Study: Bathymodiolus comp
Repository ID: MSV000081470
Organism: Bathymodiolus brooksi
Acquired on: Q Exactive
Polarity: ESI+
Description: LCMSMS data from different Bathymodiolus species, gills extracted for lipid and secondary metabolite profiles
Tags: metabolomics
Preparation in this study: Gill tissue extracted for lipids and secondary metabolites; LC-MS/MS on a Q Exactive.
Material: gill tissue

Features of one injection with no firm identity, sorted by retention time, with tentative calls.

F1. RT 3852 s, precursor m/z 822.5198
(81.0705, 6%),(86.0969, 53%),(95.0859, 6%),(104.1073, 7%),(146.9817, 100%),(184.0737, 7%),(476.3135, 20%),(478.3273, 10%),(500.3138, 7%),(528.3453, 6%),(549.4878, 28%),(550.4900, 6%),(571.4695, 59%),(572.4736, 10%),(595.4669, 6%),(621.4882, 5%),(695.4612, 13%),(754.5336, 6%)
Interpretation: Small ions: 104.1073 C5H14NO+, 95.0859 C7H11+, 86.0969 C5H12N+, 81.0705 C6H9+.

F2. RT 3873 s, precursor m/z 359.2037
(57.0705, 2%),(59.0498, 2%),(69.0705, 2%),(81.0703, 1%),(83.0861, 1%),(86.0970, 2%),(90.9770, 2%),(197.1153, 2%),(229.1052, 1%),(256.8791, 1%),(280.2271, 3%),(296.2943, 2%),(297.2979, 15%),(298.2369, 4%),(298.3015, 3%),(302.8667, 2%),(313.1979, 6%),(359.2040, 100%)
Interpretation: Small ions: 86.0970 C5H12N+, 83.0861 C6H11+, 69.0705 C5H9+, 59.0498 C3H7O+, 57.0705 C4H9+.

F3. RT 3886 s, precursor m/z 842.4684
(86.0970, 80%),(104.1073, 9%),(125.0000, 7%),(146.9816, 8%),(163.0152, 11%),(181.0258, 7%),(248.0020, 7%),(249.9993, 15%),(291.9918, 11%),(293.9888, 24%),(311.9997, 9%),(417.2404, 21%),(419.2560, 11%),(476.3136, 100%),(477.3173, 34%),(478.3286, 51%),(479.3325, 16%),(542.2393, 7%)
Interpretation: Small ions: 104.1073 C5H14NO+, 86.0970 C5H12N+.

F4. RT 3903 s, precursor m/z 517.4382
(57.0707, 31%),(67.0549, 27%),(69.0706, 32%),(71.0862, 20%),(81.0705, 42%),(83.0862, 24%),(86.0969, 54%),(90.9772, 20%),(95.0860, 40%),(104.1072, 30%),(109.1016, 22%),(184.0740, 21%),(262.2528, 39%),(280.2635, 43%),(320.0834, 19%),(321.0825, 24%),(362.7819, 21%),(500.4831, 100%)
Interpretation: Small ions: 104.1072 C5H14NO+, 95.0860 C7H11+, 86.0969 C5H12N+, 81.0705 C6H9+, 69.0706 C5H9+.

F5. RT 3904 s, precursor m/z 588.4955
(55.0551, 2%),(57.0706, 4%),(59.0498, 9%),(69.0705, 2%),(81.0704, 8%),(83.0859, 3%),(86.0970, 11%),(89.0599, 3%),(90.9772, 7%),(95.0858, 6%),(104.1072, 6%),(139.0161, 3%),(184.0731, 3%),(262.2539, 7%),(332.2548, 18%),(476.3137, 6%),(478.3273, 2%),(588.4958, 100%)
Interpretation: Small ions: 104.1072 C5H14NO+, 95.0858 C7H11+, 86.0970 C5H12N+, 81.0704 C6H9+, 59.0498 C3H7O+.

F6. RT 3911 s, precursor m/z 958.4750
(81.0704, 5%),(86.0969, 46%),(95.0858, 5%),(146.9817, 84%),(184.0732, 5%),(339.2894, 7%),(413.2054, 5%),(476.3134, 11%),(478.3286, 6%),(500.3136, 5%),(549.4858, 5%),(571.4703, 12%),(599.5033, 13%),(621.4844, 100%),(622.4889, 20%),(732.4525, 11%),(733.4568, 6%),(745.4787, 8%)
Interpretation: Small ions: 95.0858 C7H11+, 86.0969 C5H12N+.

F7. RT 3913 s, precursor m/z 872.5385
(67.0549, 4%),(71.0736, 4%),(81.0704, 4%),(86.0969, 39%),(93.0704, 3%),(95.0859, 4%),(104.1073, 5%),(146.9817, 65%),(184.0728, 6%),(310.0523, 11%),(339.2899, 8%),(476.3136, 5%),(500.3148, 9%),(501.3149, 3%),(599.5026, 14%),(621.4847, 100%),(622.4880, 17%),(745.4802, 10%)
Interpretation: Small ions: 104.1073 C5H14NO+, 86.0969 C5H12N+.

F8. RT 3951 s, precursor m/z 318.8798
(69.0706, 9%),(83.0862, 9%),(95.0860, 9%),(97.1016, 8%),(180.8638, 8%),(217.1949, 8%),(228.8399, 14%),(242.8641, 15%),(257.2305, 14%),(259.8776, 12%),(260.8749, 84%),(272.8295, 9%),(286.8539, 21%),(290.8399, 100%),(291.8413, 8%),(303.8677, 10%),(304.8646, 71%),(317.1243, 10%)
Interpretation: Reads as inorganic or metal-containing ion. (p = 0.80)

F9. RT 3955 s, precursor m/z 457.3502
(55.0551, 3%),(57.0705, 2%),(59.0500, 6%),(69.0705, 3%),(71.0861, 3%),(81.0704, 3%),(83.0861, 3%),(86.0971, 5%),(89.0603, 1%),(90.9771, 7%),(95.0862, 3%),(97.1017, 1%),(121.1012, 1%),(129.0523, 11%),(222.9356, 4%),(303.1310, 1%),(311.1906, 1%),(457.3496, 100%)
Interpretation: Small ions: 95.0862 C7H11+, 86.0971 C5H12N+, 83.0861 C6H11+, 81.0704 C6H9+, 69.0705 C5H9+.

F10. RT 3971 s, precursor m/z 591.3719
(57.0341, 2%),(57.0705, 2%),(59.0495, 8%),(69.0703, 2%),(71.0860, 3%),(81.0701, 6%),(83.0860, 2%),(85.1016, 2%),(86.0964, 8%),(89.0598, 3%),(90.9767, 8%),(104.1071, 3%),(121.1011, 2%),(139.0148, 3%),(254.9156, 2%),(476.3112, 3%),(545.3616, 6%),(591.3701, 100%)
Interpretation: Small ions: 89.0598 C4H9O2+, 86.0964 C5H12N+, 81.0701 C6H9+, 71.0860 C5H11+, 59.0495 C3H7O+.

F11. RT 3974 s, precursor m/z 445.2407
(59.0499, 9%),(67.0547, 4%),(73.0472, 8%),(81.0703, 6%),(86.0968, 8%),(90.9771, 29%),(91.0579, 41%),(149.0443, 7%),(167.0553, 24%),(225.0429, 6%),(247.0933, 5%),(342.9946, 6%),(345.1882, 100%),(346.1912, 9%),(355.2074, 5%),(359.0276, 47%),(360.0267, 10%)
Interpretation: Small ions: 86.0968 C5H12N+, 81.0703 C6H9+.

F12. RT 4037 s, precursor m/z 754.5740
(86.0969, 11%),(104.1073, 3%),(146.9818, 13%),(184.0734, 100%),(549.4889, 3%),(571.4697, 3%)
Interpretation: Ion formula probably C43H81NO7P+. (p = 0.66)

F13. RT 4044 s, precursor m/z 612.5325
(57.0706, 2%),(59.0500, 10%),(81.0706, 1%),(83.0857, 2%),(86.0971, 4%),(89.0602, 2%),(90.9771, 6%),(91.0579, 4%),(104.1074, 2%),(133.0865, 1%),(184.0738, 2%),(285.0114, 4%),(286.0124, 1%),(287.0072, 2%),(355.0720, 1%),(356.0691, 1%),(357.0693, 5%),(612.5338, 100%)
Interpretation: Tentatively the lipid Cer 38:3;O2 (C38H71NO3, [M+Na]+). Another ion of the same compound would help confirm this. (p = 0.61)

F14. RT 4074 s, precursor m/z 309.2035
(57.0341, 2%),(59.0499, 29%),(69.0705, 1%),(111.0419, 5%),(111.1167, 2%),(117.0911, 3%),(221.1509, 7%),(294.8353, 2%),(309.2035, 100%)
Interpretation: Tentatively 2,2,4-Trimethyl-1,3-pentadienol diisobutyrate, CC(C)C(=O)OCC(C)(C)C(OC(=O)C(C)C)C(C)C or a related isomer (C16H30O4, [M+Na]+). (p = 0.60).
Chance of each structure for C16H30O4 [M+Na]+: 30% 2,2,4-Trimethyl-1,3-pentadienol diisobutyrate, CC(C)C(=O)OCC(C)(C)C(OC(=O)C(C)C)C(C)C; 70% something else

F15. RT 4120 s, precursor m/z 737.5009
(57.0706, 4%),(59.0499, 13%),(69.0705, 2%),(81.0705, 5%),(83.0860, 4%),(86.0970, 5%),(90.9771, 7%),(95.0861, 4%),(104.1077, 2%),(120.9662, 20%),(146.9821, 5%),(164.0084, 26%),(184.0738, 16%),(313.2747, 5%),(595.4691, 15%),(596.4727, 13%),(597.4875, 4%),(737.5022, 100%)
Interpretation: Small ions: 95.0861 C7H11+, 86.0970 C5H12N+, 83.0860 C6H11+, 81.0705 C6H9+, 57.0706 C4H9+.

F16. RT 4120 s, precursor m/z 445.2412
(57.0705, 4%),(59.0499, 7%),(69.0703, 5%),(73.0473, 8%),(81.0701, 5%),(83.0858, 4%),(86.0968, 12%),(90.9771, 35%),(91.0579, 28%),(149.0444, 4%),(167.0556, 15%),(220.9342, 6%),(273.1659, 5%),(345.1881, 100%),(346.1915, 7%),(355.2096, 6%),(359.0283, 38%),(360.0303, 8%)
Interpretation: Small ions: 86.0968 C5H12N+, 81.0701 C6H9+.

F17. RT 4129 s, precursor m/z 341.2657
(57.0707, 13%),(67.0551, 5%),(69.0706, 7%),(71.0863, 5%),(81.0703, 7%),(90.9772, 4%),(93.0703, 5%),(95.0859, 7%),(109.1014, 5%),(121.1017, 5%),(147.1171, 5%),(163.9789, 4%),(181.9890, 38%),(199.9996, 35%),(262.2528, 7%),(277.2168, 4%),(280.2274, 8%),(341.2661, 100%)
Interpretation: Small ions: 121.1017 C9H13+, 109.1014 C8H13+, 95.0859 C7H11+, 93.0703 C7H9+, 81.0703 C6H9+.

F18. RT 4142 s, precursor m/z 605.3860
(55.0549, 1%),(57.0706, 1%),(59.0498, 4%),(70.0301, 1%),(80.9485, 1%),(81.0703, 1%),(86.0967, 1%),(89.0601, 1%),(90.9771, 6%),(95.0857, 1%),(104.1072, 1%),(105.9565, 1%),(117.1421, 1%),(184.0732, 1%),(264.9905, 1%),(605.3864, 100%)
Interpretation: Small ions: 95.0857 C7H11+, 89.0601 C4H9O2+, 86.0967 C5H12N+, 59.0498 C3H7O+, 55.0549 C4H7+.

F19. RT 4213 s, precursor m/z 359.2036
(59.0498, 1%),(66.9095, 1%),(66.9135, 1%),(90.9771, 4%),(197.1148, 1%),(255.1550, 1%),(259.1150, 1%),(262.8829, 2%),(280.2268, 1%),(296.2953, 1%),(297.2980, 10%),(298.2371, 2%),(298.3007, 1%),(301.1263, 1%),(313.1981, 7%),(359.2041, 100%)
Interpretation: Mass differences fit CH2O2 to 313.1981. Small ions: 59.0498 C3H7O+.

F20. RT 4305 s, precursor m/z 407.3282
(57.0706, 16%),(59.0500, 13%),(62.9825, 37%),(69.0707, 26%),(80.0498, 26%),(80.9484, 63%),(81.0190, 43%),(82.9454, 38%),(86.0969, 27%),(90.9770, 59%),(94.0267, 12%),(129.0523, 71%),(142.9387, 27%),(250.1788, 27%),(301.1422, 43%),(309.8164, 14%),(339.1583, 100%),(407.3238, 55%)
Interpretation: Small ions: 86.0969 C5H12N+, 80.0498 C5H6N+, 57.0706 C4H9+.

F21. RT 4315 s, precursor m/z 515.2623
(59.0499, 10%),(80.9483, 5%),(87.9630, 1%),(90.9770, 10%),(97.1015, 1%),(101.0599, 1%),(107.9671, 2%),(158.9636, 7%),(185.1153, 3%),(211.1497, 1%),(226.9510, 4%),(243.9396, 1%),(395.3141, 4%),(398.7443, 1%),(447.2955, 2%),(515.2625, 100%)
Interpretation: Small ions: 101.0599 C5H9O2+, 97.1015 C7H13+.

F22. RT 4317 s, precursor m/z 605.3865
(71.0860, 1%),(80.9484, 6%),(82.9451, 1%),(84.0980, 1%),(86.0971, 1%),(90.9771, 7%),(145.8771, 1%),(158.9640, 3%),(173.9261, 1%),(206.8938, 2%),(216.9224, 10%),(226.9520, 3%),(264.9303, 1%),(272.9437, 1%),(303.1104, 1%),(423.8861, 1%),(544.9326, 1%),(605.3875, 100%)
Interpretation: Small ions: 86.0971 C5H12N+, 71.0860 C5H11+.

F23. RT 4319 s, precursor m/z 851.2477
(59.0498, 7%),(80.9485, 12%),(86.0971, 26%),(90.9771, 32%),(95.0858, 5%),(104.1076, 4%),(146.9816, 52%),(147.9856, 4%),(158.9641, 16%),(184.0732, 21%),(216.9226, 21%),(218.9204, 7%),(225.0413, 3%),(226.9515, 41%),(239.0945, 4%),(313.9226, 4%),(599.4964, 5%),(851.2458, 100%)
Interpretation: Small ions: 104.1076 C5H14NO+, 95.0858 C7H11+, 86.0971 C5H12N+, 59.0498 C3H7O+.

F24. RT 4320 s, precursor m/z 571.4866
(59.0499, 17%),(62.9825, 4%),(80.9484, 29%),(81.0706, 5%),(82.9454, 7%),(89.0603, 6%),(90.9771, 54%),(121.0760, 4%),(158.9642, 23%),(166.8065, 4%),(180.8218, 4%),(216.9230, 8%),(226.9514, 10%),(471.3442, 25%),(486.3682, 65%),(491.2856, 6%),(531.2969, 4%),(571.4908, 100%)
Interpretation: Small ions: 121.0760 C7H9N2+, 89.0603 C4H9O2+, 81.0706 C6H9+.

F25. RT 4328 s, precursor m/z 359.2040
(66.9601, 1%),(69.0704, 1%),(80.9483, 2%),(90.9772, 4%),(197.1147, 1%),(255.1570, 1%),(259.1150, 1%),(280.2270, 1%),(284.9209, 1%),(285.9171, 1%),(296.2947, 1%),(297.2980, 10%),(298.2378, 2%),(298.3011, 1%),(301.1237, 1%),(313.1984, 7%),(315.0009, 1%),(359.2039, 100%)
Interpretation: Mass differences fit CH2O2 to 313.1984. Small ions: 69.0704 C5H9+.
